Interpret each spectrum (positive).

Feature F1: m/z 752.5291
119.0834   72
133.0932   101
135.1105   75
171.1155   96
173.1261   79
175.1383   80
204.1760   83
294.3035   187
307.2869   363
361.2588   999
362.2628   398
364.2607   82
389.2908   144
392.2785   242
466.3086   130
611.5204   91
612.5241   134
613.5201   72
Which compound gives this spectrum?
By mass alone: 171.1155 C13H15+. Observed at 16.2 min.

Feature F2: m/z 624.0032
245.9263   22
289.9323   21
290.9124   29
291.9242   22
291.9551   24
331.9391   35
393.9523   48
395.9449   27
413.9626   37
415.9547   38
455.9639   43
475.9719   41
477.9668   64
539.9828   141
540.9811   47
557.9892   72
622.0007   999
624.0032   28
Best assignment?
Likely inorganic or metal-containing ion. Estimated probability 0.80. Observed at 16.2 min.

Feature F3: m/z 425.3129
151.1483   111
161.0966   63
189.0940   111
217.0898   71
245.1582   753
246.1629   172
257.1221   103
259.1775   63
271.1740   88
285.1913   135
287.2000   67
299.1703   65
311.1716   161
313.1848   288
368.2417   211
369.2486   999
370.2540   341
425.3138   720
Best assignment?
Neutral losses: C4H8 to 369.2486. By mass alone: 151.1483 C11H19+. Observed at 11.6 min.

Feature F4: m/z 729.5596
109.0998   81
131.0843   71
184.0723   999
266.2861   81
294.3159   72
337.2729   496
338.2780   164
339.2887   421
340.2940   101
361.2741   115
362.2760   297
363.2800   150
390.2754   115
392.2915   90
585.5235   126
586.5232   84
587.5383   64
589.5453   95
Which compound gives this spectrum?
Tentative composition C41H79NO7P+. What was isolated is the M+1 isotope of that ion. Estimated probability 0.73. Observed at 12.5 min.

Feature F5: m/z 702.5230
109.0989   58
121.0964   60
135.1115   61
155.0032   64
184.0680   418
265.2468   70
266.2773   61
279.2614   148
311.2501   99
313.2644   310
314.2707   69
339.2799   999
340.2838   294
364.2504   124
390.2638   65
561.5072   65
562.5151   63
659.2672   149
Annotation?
By mass alone: 135.1115 C5H15N2O2+, 121.0964 C4H13N2O2+. Observed at 9.8 min.

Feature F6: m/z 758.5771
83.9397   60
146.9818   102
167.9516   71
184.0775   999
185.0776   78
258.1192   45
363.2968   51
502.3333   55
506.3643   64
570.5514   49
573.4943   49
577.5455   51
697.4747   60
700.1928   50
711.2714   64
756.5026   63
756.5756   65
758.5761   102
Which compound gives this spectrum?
Tentative composition C41H81N3O7P+. Observed at 13.1 min.

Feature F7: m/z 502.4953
147.1220   66
217.1940   36
218.9434   47
235.0500   42
236.2308   56
256.2581   36
263.2063   50
264.2674   999 "C18H34N+"
264.3320   38
265.2701   285
266.2776   42
266.9377   45
298.7432   56
317.1517   44
499.3904   49
500.1902   50
500.4437   44
502.5015   36 "precursor"
What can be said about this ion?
Tentative composition C34H64NO+. Another ion of the same compound would help confirm this. Estimated probability 0.67. Observed at 12.8 min.

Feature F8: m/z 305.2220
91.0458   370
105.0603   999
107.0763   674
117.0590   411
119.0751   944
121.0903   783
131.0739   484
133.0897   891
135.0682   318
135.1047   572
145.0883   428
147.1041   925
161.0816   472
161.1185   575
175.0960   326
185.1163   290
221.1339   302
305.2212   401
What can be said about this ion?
No annotation. Observed at 8.6 min.

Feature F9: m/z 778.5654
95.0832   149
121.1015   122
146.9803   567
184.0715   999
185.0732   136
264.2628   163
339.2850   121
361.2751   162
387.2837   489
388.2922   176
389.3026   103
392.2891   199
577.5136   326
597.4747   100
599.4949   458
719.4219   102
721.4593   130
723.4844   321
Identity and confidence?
By mass alone: 121.1015 C9H13+. Observed at 9.5 min.

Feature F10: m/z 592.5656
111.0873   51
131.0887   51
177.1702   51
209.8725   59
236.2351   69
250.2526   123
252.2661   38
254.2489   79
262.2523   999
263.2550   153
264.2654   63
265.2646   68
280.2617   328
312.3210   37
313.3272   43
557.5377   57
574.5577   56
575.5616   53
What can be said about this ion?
Formula candidates: C38H74NO3+ (39% of fragment height). Top candidate: [M+H]+ of C38H73NO3. Under C38H74NO3+: main product ions: 280.2617 C18H34NO+, 262.2523 C18H32N+, 250.2526 C17H32N+. Observed at 13.3 min.

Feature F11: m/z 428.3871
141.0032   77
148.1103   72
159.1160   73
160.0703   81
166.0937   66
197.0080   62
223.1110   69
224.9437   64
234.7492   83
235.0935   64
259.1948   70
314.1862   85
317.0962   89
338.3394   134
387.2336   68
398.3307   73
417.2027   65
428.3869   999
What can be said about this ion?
Tentative composition C29H50NO+. Observed at 13.4 min.

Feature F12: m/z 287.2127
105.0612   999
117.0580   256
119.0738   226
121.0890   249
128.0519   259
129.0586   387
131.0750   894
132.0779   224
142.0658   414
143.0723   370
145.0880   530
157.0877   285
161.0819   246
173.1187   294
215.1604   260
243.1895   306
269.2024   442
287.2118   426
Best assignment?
Neutral losses: H2O to 269.2024. Observed at 8.6 min.

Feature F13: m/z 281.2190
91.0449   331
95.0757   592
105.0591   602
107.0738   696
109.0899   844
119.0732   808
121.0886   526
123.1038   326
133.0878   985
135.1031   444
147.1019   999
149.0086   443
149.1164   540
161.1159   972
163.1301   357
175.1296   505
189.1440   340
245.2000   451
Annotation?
Unknown. Observed at 8.7 min.

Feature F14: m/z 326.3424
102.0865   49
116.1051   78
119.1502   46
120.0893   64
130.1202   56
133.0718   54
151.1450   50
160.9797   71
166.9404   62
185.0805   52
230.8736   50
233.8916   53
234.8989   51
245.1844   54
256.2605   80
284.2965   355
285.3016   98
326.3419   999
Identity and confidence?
Neutral losses: C3H6 to 284.2965. Observed at 10.6 min.

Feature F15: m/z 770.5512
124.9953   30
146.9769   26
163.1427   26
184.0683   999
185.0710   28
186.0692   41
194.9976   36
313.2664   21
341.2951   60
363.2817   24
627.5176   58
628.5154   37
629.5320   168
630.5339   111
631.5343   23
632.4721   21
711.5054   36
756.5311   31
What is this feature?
Tentative composition C44H77NNaO8+. Another ion of the same compound would help confirm this. Much of the strong signal is not assigned to this ion. Observed at 9.9 min.

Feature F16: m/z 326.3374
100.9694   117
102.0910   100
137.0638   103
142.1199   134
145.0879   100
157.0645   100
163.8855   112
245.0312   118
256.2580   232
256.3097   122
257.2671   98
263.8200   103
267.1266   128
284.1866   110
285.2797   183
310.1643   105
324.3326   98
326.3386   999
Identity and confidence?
By mass alone: 102.0910 C5H12NO+. Observed at 10.4 min.

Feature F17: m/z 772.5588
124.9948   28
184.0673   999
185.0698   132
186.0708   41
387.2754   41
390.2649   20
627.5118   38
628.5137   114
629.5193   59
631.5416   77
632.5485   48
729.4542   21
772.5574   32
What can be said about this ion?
Tentative composition C44H80NNaO6P+. Another ion of the same compound would help confirm this. Much of the strong signal is not assigned to this ion. Observed at 12.6 min.

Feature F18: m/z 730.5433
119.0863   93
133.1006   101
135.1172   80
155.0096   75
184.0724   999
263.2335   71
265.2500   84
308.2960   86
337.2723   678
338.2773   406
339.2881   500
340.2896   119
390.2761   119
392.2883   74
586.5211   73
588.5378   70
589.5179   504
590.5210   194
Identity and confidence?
By mass alone: 135.1172 C10H15+, 133.1006 C10H13+. Observed at 12.7 min.

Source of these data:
Organism or sample type: Homo sapiens
Mass spectrometer: maXis
Material: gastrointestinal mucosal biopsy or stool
Method: organic extract, maXis
Study: Human dataset
